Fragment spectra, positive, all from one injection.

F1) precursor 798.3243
116.071 Th, 34 C5H10NO2+
212.103 Th, 26 C9H14N3O3+
213.123 Th, 48 C10H17N2O3+
358.197 Th, 24
372.153 Th, 22
441.173 Th, 25
459.185 Th, 264
460.188 Th, 23
693.284 Th, 27
711.295 Th, 80
736.327 Th, 48 C34H47N7NaO10+ loss of CH2O3
780.313 Th, 83
781.320 Th, 25
798.328 Th, 999 C35H49N7NaO13+ (precursor)
-> Best ion formula, uncertain: C35H49N7NaO13+. Another ion of the same compound would help confirm this. Confidence 0.70. RT 170 s.

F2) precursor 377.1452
229.155 Th, 33
244.095 Th, 159
256.096 Th, 42
257.103 Th, 999
258.107 Th, 69
282.087 Th, 84 C15H12N3O3+ loss of C2H9NO3
360.119 Th, 180 C17H18N3O6+ loss of NH3
377.144 Th, 63 C17H21N4O6+ (precursor)
-> Likely Riboflavin, Cc1cc2nc3c(=O)[nH]c(=O)nc-3n(CC(O)C(O)C(O)CO)c2cc1C (C17H20N4O6, [M+H]+). Likely class: Pteridines and derivatives. Confidence 0.81. RT 180 s.
Possible structures for C17H20N4O6 [M+H]+ (probability): Riboflavin, Cc1cc2nc3c(=O)[nH]c(=O)nc-3n(CC(O)C(O)C(O)CO)c2cc1C (81%); none of these (19%)

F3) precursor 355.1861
150.055 Th, 57 C8H8NO2+
167.082 Th, 92 C8H11N2O2+ loss of C9H16O4
194.117 Th, 160 C11H16NO2+ loss of C6H11NO4
211.144 Th, 882 C11H19N2O2+ loss of C6H8O4
212.128 Th, 103 C11H18NO3+ loss of C6H9NO3
221.128 Th, 97 C12H17N2O2+ loss of C5H10O4
223.144 Th, 111 C12H19N2O2+ loss of C5H8O4
281.128 Th, 57
307.165 Th, 71 C16H23N2O4+ loss of CH4O2
309.181 Th, 726 C16H25N2O4+ loss of CH2O2
319.165 Th, 999 C17H23N2O4+ loss of 2 H2O
320.169 Th, 84
337.176 Th, 183 C17H25N2O5+ loss of H2O
355.186 Th, 819 C17H27N2O6+ (precursor)
-> [M+H]+ of C17H26N2O6; a weak lead is CC(C)CC1C(=O)N2CCCC2C2(O)OC(C(=O)O)(C(C)C)C(=O)N12 or something close to it. Confidence 0.50. RT 143 s.
Possible structures for C17H26N2O6 [M+H]+ (probability): CC(C)CC1C(=O)N2CCCC2C2(O)OC(C(=O)O)(C(C)C)C(=O)N12 (27%); none of these (73%)

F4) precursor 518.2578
110.071 Th, 13
116.071 Th, 54 C5H10NO2+
120.081 Th, 29 C8H10N+
129.102 Th, 34 C6H13N2O+
201.123 Th, 19 C9H17N2O3+
213.123 Th, 24 C10H17N2O3+
229.155 Th, 28 C11H21N2O3+
306.106 Th, 39 C12H17N3NaO5+
373.184 Th, 51 C17H26N4NaO4+ loss of C6H11NO3
401.179 Th, 23 C18H26N4NaO5+ loss of C5H11NO2
419.190 Th, 392 C18H28N4NaO6+ loss of C5H9NO
420.194 Th, 50
518.258 Th, 999 C23H37N5NaO7+ (precursor)
-> Ion C23H37N5NaO7+, likely [M+Na]+ of C23H37N5O7; structure open. Confidence 0.82. RT 169 s.
Possible structures for C23H37N5O7 [M+Na]+ (probability): CC(C)CC(NC(=O)C1CCCN1C(=O)CNC(=O)C1CCC(=O)N1)C(=O)NC(C(=O)O)C(C)C (in silico) (6%); CCC(C)C(NC(=O)C1CCCN1C(=O)CNC(=O)C1CCC(=O)N1)C(=O)NC(C(=O)O)C(C)C (in silico) (6%); none of these (88%)

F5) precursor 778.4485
116.070 Th, 115 C5H10NO2+
129.102 Th, 119 C6H13N2O+
213.123 Th, 452 C10H17N2O3+
226.118 Th, 236 C10H16N3O3+
340.162 Th, 292
425.250 Th, 244
436.220 Th, 138
453.245 Th, 999
521.308 Th, 172
538.335 Th, 831
539.338 Th, 110
549.303 Th, 266
566.329 Th, 819
567.334 Th, 117
-> [M+H]+ of C36H59N9O10; a weak lead is CCC(C)C(NC(=O)C(CC(N)=O)NC(=O)C(CCC(N)=O)NC(=O)C1CCCN1C(=O)C(N)CC(C)C)C(=O)N1CCCC1C(=O)N1CCCC1C(=O)O or something close to it. Likely class: Polypeptides. Confidence 0.51. RT 179 s.
Possible structures for C36H59N9O10 [M+H]+ (probability): CCC(C)C(NC(=O)C(CC(N)=O)NC(=O)C(CCC(N)=O)NC(=O)C1CCCN1C(=O)C(N)CC(C)C)C(=O)N1CCCC1C(=O)N1CCCC1C(=O)O (24%); none of these (76%)

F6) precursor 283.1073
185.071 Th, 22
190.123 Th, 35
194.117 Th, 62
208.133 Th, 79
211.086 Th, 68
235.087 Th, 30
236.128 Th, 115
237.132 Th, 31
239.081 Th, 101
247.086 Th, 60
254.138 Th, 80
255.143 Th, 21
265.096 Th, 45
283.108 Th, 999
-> Ion C16H15N2O3+, likely [M+H]+ of C16H14N2O3; structure open. RT 163 s.

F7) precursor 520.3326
102.055 Th, 65
110.071 Th, 60
116.071 Th, 245
120.081 Th, 87
129.102 Th, 143
130.086 Th, 50
131.070 Th, 56 C6H11O3+
133.086 Th, 999 C6H13O3+
136.076 Th, 52
177.112 Th, 259 C8H17O4+
187.108 Th, 45
213.123 Th, 122
229.155 Th, 87
263.139 Th, 210
-> Best ion formula, uncertain: C22H50NO12+. Confidence 0.74. RT 164 s.

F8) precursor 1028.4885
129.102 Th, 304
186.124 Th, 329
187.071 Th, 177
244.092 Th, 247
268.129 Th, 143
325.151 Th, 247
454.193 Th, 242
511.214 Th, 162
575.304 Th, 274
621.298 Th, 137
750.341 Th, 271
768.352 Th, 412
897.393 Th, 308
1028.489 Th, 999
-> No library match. No confident formula. RT 162 s.

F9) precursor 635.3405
116.071 Th, 83 C5H10NO2+
129.102 Th, 92 C6H13N2O+
153.102 Th, 61 C8H13N2O+
183.149 Th, 70 C10H19N2O+
201.106 Th, 184
211.144 Th, 82 C11H19N2O2+
217.118 Th, 242 C9H17N2O4+
229.101 Th, 257 C18H13+
296.160 Th, 155 C14H22N3O4+
314.171 Th, 999 C14H24N3O5+
315.174 Th, 80
330.148 Th, 161 C22H20NO2+
348.159 Th, 199 C22H22NO3+
386.138 Th, 68
-> Ion C30H47N6O9+, likely [M+H]+ of C30H46N6O9; structure open. A better scan would help confirm this. Confidence 0.71. RT 161 s.

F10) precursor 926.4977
169.133 Th, 203 C9H17N2O+
197.128 Th, 191 C10H17N2O2+
245.113 Th, 199 C10H17N2O5+
342.181 Th, 234 C19H24N3O3+
355.161 Th, 168
455.265 Th, 488
486.271 Th, 197
526.338 Th, 162
554.334 Th, 340
583.324 Th, 964
654.398 Th, 594
682.392 Th, 999
683.395 Th, 203
827.429 Th, 348 C40H59N8O11+ loss of C5H9NO
-> [M+H]+ of C45H67N9O12; a weak lead is CCC(C)C(NC(=O)C(Cc1ccccc1)NC(=O)C1CCCN1C(=O)C1CCCN1C(=O)C(N)C(C)C)C(=O)NC(CCC(N)=O)C(=O)N1CCCC1C(=O)NC(CCC(=O)O)C(=O)O or something close to it. Confidence 0.51. RT 203 s.

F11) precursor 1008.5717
101.071 Th, 98 C4H9N2O+
226.119 Th, 519 C10H16N3O3+
230.113 Th, 213 C9H16N3O4+
325.187 Th, 123
339.203 Th, 459
438.271 Th, 171
468.245 Th, 645
567.314 Th, 512
581.329 Th, 457
652.403 Th, 298
680.398 Th, 999
681.401 Th, 175
751.471 Th, 151
779.466 Th, 322
-> [M+H]+ of C46H77N11O14; a weak lead is CCC(C)C(NC(=O)C(CCC(=O)O)NC(=O)C(CC(C)C)NC(=O)C(CCC(N)=O)NC(=O)C1CCCN1C(=O)C(N)C(C)C)C(=O)NC(C(=O)N1CCCC1C(=O)NC(CC(N)=O)C(=O)O)C(C)C or something close to it. Confidence 0.51. RT 197 s.
Possible structures for C46H77N11O14 [M+H]+ (probability): CCC(C)C(NC(=O)C(CCC(=O)O)NC(=O)C(CC(C)C)NC(=O)C(CCC(N)=O)NC(=O)C1CCCN1C(=O)C(N)C(C)C)C(=O)NC(C(=O)N1CCCC1C(=O)NC(CC(N)=O)C(=O)O)C(C)C (26%); none of these (74%)

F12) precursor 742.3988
169.134 Th, 242 C9H17N2O+
197.129 Th, 192 C10H17N2O2+
284.124 Th, 953
355.198 Th, 178
369.213 Th, 351
383.193 Th, 794
397.208 Th, 955
468.282 Th, 632
478.266 Th, 150
496.277 Th, 999
567.351 Th, 207
595.346 Th, 260
643.330 Th, 360 C28H47N6O11+ loss of C5H9NO
742.398 Th, 655 C33H56N7O12+ (precursor)
-> [M+H]+ of C33H55N7O12; a weak lead is CCC(C)C(NC(=O)C(CCC(=O)O)NC(=O)CNC(=O)C1CCCN1C(=O)C(N)C(C)C)C(=O)NC(C(=O)NC(CCC(=O)O)C(=O)O)C(C)C or something close to it. Confidence 0.52. RT 144 s.
Possible structures for C33H55N7O12 [M+H]+ (probability): CCC(C)C(NC(=O)C(CCC(=O)O)NC(=O)CNC(=O)C1CCCN1C(=O)C(N)C(C)C)C(=O)NC(C(=O)NC(CCC(=O)O)C(=O)O)C(C)C (52%); CC(C)CC(NC(=O)C(CCC(=O)O)NC(=O)CNC(=O)C1CCCN1C(=O)C(N)C(C)C)C(=O)NC(C(=O)NC(CCC(=O)O)C(=O)O)C(C)C (in silico) (3%); none of these (45%)

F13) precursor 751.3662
136.076 Th, 174 C8H10NO+
166.086 Th, 513 C9H12NO2+
169.133 Th, 314 C9H17N2O+
197.128 Th, 336 C10H17N2O2+
233.128 Th, 309 C13H17N2O2+
261.123 Th, 394 C14H17N2O3+
263.139 Th, 925 C14H19N2O3+
326.171 Th, 698 C15H24N3O5+
342.181 Th, 265 C19H24N3O3+
360.192 Th, 282 C19H26N3O4+
461.239 Th, 282
489.234 Th, 999 C24H33N4O7+
490.237 Th, 143
751.366 Th, 170 C38H51N6O10+ (precursor)
-> Likely CC(C)C(NC(=O)C1CCCN1C(=O)C(N)Cc1ccc(O)cc1)C(=O)NC(CCC(=O)O)C(=O)N1CCCC1C(=O)NC(Cc1ccccc1)C(=O)O or a close isomer (C38H50N6O10, [M+H]+). Likely class: Carboxylic acids and derivatives. Confidence 0.79. RT 196 s.
Possible structures for C38H50N6O10 [M+H]+ (probability): CC(C)C(NC(=O)C1CCCN1C(=O)C(N)Cc1ccc(O)cc1)C(=O)NC(CCC(=O)O)C(=O)N1CCCC1C(=O)NC(Cc1ccccc1)C(=O)O (79%); none of these (21%)

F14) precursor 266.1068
120.081 Th, 23
182.049 Th, 754 C6H8N5S+ (piece *Nc1nc(SC)nc2nc[nH]c12)
231.070 Th, 53 C11H11N4S+ loss of H2O + NH3
248.096 Th, 168 C11H14N5S+ loss of H2O
266.107 Th, 999 C11H16N5OS+ (precursor)
-> Likely CSc1nc(NCC=C(C)CO)c2[nH]cnc2n1 (C11H15N5OS, [M+H]+). Likely class: Imidazopyrimidines. Confidence 0.80. RT 173 s.
Possible structures for C11H15N5OS [M+H]+ (probability): CSc1nc(NCC=C(C)CO)c2[nH]cnc2n1 (80%); none of these (20%)

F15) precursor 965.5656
183.149 Th, 402 C10H19N2O+
211.144 Th, 476 C11H19N2O2+
215.139 Th, 480 C10H19N2O3+
308.197 Th, 698 C16H26N3O3+
409.244 Th, 310
537.302 Th, 538
620.339 Th, 415
638.351 Th, 673
650.388 Th, 530
723.440 Th, 382
733.424 Th, 578
751.435 Th, 999
852.481 Th, 920 C39H66N9O12+ loss of C6H11NO
965.565 Th, 685 C45H77N10O13+ (precursor)
-> Ion C45H77N10O13+, likely [M+H]+ of C45H76N10O13; structure open. Likely class: Polypeptides. Confidence 0.85. RT 195 s.
Possible structures for C45H76N10O13 [M+H]+ (probability): CCC(C)C(N)C(=O)N1CCCC1C(=O)N1CCCC1C(=O)NC(CC(C)C)C(=O)NC(C(=O)NC(CCC(N)=O)C(=O)NC(C(=O)N1CCCC1C(=O)NC(C(=O)O)C(C)C)C(C)O)C(C)O (51%); none of these (49%)

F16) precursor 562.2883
104.053 Th, 124 C4H10NS+
116.071 Th, 60 C5H10NO2+
129.102 Th, 112 C6H13N2O+
136.062 Th, 185 C5H6N5+
185.092 Th, 94 C8H13N2O3+
203.102 Th, 38
229.155 Th, 999 C11H21N2O3+
230.158 Th, 82
248.092 Th, 51 C13H14NO4+
316.132 Th, 43 C13H22N3O4S+
360.195 Th, 70 C16H30N3O4S+
-> Ion C24H44N5O8S+, likely [M+H]+ of C24H43N5O8S; structure open. Confidence 0.87. RT 163 s.

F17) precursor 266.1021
101.023 Th, 92 C4H5O3+ (piece *C(=O)CCC(=O)O)
120.081 Th, 999 C8H10N+ phenylalanine immonium
121.084 Th, 34
131.049 Th, 38
144.081 Th, 133 C10H10N+ loss of C3H6O5
166.086 Th, 307 C9H12NO2+ (piece *NC(Cc1ccccc1)C(=O)O)
202.086 Th, 433 C12H12NO2+ loss of CH2O2 + H2O
220.097 Th, 127 C12H14NO3+ loss of CH2O2
230.081 Th, 77 C13H12NO3+ loss of 2 H2O
248.092 Th, 99 C13H14NO4+ loss of H2O
-> Likely N-succinyl-phenylalanine, O=C(O)CCC(=O)NC(Cc1ccccc1)C(=O)O (C13H15NO5, [M+H]+). Likely class: Carboxylic acids and derivatives. Confidence 0.74. RT 162 s.
Possible structures for C13H15NO5 [M+H]+ (probability): N-succinyl-phenylalanine, O=C(O)CCC(=O)NC(Cc1ccccc1)C(=O)O (74%); none of these (26%)

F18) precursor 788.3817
173.128 Th, 160 C8H17N2O2+
183.149 Th, 183 C10H19N2O+
211.144 Th, 231 C11H19N2O2+
227.102 Th, 412 C10H15N2O4+
230.113 Th, 350 C9H16N3O4+
263.139 Th, 529 C14H19N2O3+
320.160 Th, 214
340.186 Th, 170
356.145 Th, 497
413.166 Th, 251
469.228 Th, 302
526.250 Th, 223 C23H36N5O9+
675.299 Th, 644 C31H43N6O11+ loss of C6H11NO
788.381 Th, 999 C37H54N7O12+ (precursor)
-> Ion C37H54N7O12+, likely [M+H]+ of C37H53N7O12; structure open. Confidence 0.77. RT 182 s.
Possible structures for C37H53N7O12 [M+H]+ (probability): CCC(C)C(N)C(=O)N1CCCC1C(=O)NC(CCC(=O)O)C(=O)NC(CCC(=O)O)C(=O)NCC(=O)N1CCCC1C(=O)NC(Cc1ccccc1)C(=O)O (in silico) (13%); none of these (87%)

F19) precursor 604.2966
116.071 Th, 508 C5H10NO2+
129.102 Th, 356 C6H13N2O+
136.076 Th, 292 C8H10NO+
169.133 Th, 359 C9H17N2O+
197.128 Th, 456 C10H17N2O2+
227.103 Th, 668 C10H15N2O4+
230.077 Th, 940 C8H12N3O5+
233.128 Th, 494 C13H17N2O2+
261.123 Th, 755 C14H17N2O3+
287.098 Th, 861 C10H15N4O6+
326.171 Th, 999 C15H24N3O5+
360.192 Th, 378 C19H26N3O4+
461.239 Th, 280 C23H33N4O6+ loss of C6H9NO3
489.234 Th, 977 C24H33N4O7+ loss of C5H9NO2
-> Ion C29H42N5O9+, likely [M+H]+ of C29H41N5O9; structure open. Confidence 0.76. RT 138 s.
Possible structures for C29H41N5O9 [M+H]+ (probability): beta-casochemotide-1, CC(C)C(NC(=O)C1CCCN1C(=O)C(N)Cc1ccc(O)cc1)C(=O)NC(CCC(=O)O)C(=O)N1CCCC1C(=O)O (36%); CC(C)C(NC(=O)C(CCC(=O)O)NC(=O)C(Cc1ccc(O)cc1)NC(=O)C1CCCN1)C(=O)N1CCCC1C(=O)O (in silico) (5%); none of these (59%)

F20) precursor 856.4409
155.081 Th, 132 C7H11N2O2+
186.124 Th, 83 C8H16N3O2+
284.124 Th, 939
300.155 Th, 65
369.213 Th, 373
397.208 Th, 999
398.211 Th, 102
468.282 Th, 198
478.266 Th, 89
496.276 Th, 493
497.279 Th, 70
610.319 Th, 93
643.330 Th, 915
644.333 Th, 186
-> Ion C37H62N9O14+, likely [M+H]+ of C37H61N9O14; structure open. Likely class: Carboxylic acids and derivatives. Confidence 0.84. RT 152 s.
Possible structures for C37H61N9O14 [M+H]+ (probability): CCC(C)C(NC(=O)C(CCC(=O)O)NC(=O)CNC(=O)C1CCCN1C(=O)C(NC(=O)C(N)CC(N)=O)C(C)C)C(=O)NC(C(=O)NC(CCC(=O)O)C(=O)O)C(C)C (in silico) (7%); CC(C)CC(NC(=O)C(CCC(=O)O)NC(=O)CNC(=O)C1CCCN1C(=O)C(NC(=O)C(N)CC(N)=O)C(C)C)C(=O)NC(C(=O)NC(CCC(=O)O)C(=O)O)C(C)C (in silico) (4%); none of these (89%)

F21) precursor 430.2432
115.039 Th, 35
123.117 Th, 169 C9H15+
159.065 Th, 70 C7H11O4+ (piece *CCOC(=O)CCC(=O)OC)
176.092 Th, 46 C7H14NO4+
201.123 Th, 50
216.123 Th, 999 C10H18NO4+
217.127 Th, 53
242.139 Th, 36
430.243 Th, 275 C21H36NO8+ (precursor)
-> Likely COC(=O)CCC(=O)OCCN1C(C)(C)CC(OC(=O)CCC(=O)OC)CC1(C)C (C21H35NO8, [M+H]+). Likely class: Carboxylic acids and derivatives. Confidence 0.77. RT 180 s.
Possible structures for C21H35NO8 [M+H]+ (probability): COC(=O)CCC(=O)OCCN1C(C)(C)CC(OC(=O)CCC(=O)OC)CC1(C)C (77%); none of these (23%)

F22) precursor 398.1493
182.049 Th, 169 C6H8N5S+
248.096 Th, 47
266.107 Th, 999 C11H16N5OS+ (piece *n1cnc2c(NCC=C(C)CO)nc(SC)nc21)
267.111 Th, 59
398.149 Th, 252 C16H24N5O5S+ (precursor)
-> Likely 2-Methylthioribosyl-trans-zeatin, CSc1nc(NCC=C(C)CO)c2ncn(C3OC(CO)C(O)C3O)c2n1 (C16H23N5O5S, [M+H]+). Confidence 0.71. RT 194 s.
Possible structures for C16H23N5O5S [M+H]+ (probability): 2-Methylthioribosyl-trans-zeatin, CSc1nc(NCC=C(C)CO)c2ncn(C3OC(CO)C(O)C3O)c2n1 (71%); none of these (29%)

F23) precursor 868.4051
195.113 Th, 173 C10H15N2O2+
227.103 Th, 206 C10H15N2O4+
278.113 Th, 92 C13H16N3O4+
296.124 Th, 173
296.160 Th, 258 C14H22N3O4+
324.155 Th, 999
393.177 Th, 123
409.245 Th, 164
437.239 Th, 230
494.224 Th, 81
522.219 Th, 380
551.281 Th, 190
670.340 Th, 540
671.345 Th, 85
-> Best ion formula, uncertain: C37H58N9O15+. A better scan would help confirm this. Confidence 0.77. RT 149 s.

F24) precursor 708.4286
116.070 Th, 135 C5H10NO2+
129.102 Th, 119 C6H13N2O+
169.134 Th, 117 C9H17N2O+
197.128 Th, 288 C10H17N2O2+
213.123 Th, 925 C10H17N2O3+
296.197 Th, 356 C15H26N3O3+
298.176 Th, 342
369.250 Th, 150
379.233 Th, 126
395.265 Th, 178
397.244 Th, 999
468.318 Th, 225
478.302 Th, 303
496.313 Th, 512 C24H42N5O6+
-> Likely CC(C)C(NC(=O)C(NC(=O)C1CCCN1C(=O)C(N)C(C)O)C(C)C)C(=O)NC(C(=O)N1CCCC1C(=O)N1CCCC1C(=O)O)C(C)C or a close isomer (C34H57N7O9, [M+H]+). Likely class: Polypeptides. Confidence 0.79. RT 165 s.
Possible structures for C34H57N7O9 [M+H]+ (probability): CC(C)C(NC(=O)C(NC(=O)C1CCCN1C(=O)C(N)C(C)O)C(C)C)C(=O)NC(C(=O)N1CCCC1C(=O)N1CCCC1C(=O)O)C(C)C (79%); none of these (21%)

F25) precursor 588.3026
120.081 Th, 128 C8H10N+
166.086 Th, 632 C9H12NO2+
169.133 Th, 679 C9H17N2O+
181.097 Th, 76 C9H13N2O2+
197.128 Th, 833 C10H17N2O2+
209.092 Th, 188 C10H13N2O3+
263.139 Th, 999 C14H19N2O3+
264.142 Th, 86
298.176 Th, 58 C14H24N3O4+
308.160 Th, 50 C15H22N3O4+
326.171 Th, 658 C15H24N3O5+
327.174 Th, 61
374.171 Th, 83 C19H24N3O5+
588.303 Th, 71 C29H42N5O8+ (precursor)
-> Likely CC(C)C(NC(=O)C1CCCN1)C(=O)NC(CCC(=O)O)C(=O)N1CCCC1C(=O)NC(Cc1ccccc1)C(=O)O or a close isomer (C29H41N5O8, [M+H]+). Likely class: Polypeptides. Confidence 0.80. RT 171 s.
Possible structures for C29H41N5O8 [M+H]+ (probability): CC(C)C(NC(=O)C1CCCN1)C(=O)NC(CCC(=O)O)C(=O)N1CCCC1C(=O)NC(Cc1ccccc1)C(=O)O (80%); none of these (20%)

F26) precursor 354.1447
130.065 Th, 355 C9H8N+
150.055 Th, 702 C8H8NO2+
152.070 Th, 506 C8H10NO2+
159.092 Th, 615 C10H11N2+ loss of C9H9NO4
188.070 Th, 694 C11H10NO2+ loss of C8H10N2O2
211.144 Th, 328
225.087 Th, 693 C10H13N2O4+ loss of C9H7N
275.118 Th, 501 C18H15N2O+ loss of CH5NO3
281.128 Th, 999 C17H17N2O2+ loss of C2H3NO2
292.144 Th, 446 C18H18N3O+ loss of CH2O3
293.128 Th, 439 C18H17N2O2+ loss of CH3NO2
310.155 Th, 483 C18H20N3O2+ loss of CO2
319.165 Th, 439
354.145 Th, 347 C19H20N3O4+ (precursor)
-> [M+H]+ of C19H19N3O4; a weak lead is Cc1ncc(CO)c(C2NC(C(=O)O)Cc3c2[nH]c2ccccc32)c1O or something close to it. Confidence 0.50. RT 140 s.
Possible structures for C19H19N3O4 [M+H]+ (probability): Cc1ncc(CO)c(C2NC(C(=O)O)Cc3c2[nH]c2ccccc32)c1O (40%); Cc1ncc(CO)c(C=NC(Cc2c[nH]c3ccccc23)C(=O)O)c1O (5%); O=C(O)C1=CC(=CC=NC(Cc2c[nH]c3ccccc23)C(=O)O)CCN1 (4%); none of these (51%)

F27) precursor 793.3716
136.076 Th, 160 C8H10NO+
197.128 Th, 46 C10H17N2O2+
203.102 Th, 999 C8H15N2O4+
204.106 Th, 35
225.123 Th, 103 C11H17N2O3+
340.150 Th, 507
341.153 Th, 32
366.166 Th, 98
383.192 Th, 433
384.195 Th, 33
411.187 Th, 937
412.190 Th, 70
546.255 Th, 42
574.250 Th, 31
-> Ion C35H53N8O13+, likely [M+NH4]+ of C35H49N7O13; structure open. Confidence 0.74. RT 170 s.

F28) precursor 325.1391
116.071 Th, 36
129.102 Th, 45 C6H13N2O+ loss of C9H8O5
169.133 Th, 30
175.086 Th, 42 C10H11N2O+ loss of C5H10O5
183.059 Th, 61
191.081 Th, 999 C10H11N2O2+ loss of C5H10O4
192.085 Th, 48
226.155 Th, 86
289.118 Th, 46 C15H17N2O4+ loss of 2 H2O
307.129 Th, 647 C15H19N2O5+ loss of H2O
308.132 Th, 57
309.090 Th, 51
325.139 Th, 229 C15H21N2O6+ (precursor)
-> [M+H]+ of C15H20N2O6; best candidate, uncertain: Quinoxalinedione + 2Methyl +, Cc1cc2[nH]c(=O)c(=O)n(CC(O)C(O)C(O)CO)c2cc1C. Likely class: Diazanaphthalenes. Confidence 0.57. RT 134 s.
Possible structures for C15H20N2O6 [M+H]+ (probability): Quinoxalinedione + 2Methyl +, Cc1cc2[nH]c(=O)c(=O)n(CC(O)C(O)C(O)CO)c2cc1C (57%); CC1NC(=O)c2ccccc2N(CC(O)C(O)C(O)CO)C1=O (4%); Cc1cc2[nH]c(=O)c(=O)[nH]c2c(CC(O)C(O)C(O)CO)c1C (4%); none of these (35%)

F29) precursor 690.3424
110.071 Th, 36 C5H8N3+
116.070 Th, 43 C5H10NO2+
120.081 Th, 29 C8H10N+
129.102 Th, 56 C6H13N2O+
199.181 Th, 22 C11H23N2O+
213.123 Th, 31 C10H17N2O3+
227.175 Th, 29 C12H23N2O2+
365.179 Th, 20
462.232 Th, 144
463.236 Th, 26
575.316 Th, 460
576.320 Th, 87
577.259 Th, 117
690.343 Th, 999 C30H49N7NaO10+ (precursor)
-> Best ion formula, uncertain: C30H49N7NaO10+. Confidence 0.58. RT 176 s.

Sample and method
Species: Streptomyces sp.
Mass spectrometer: Q Exactive
Extract: methanol
Material: culture extract
Medium: ISP-2 agar
Method: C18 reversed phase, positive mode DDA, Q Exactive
Time: 14 days
Study: 100 actinobacteria strains in ISP-2 media
Repository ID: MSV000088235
